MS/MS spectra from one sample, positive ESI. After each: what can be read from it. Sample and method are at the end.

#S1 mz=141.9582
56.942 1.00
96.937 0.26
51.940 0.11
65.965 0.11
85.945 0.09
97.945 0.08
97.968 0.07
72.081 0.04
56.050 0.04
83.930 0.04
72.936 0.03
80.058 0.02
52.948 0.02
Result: Reads as inorganic or metal-containing ion. (p = 0.80).

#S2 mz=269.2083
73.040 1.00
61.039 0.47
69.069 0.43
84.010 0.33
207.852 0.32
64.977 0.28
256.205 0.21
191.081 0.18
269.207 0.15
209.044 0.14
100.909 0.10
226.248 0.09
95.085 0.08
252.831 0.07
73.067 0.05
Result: Small ions: 95.085 C7H11+.

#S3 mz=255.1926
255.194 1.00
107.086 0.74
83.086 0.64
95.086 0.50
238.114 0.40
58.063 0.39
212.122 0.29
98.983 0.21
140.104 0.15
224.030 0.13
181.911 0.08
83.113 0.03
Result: No annotation.

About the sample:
Organism: Homo sapiens
Instrument: 6545 Q-TOF LC/MS
Dataset: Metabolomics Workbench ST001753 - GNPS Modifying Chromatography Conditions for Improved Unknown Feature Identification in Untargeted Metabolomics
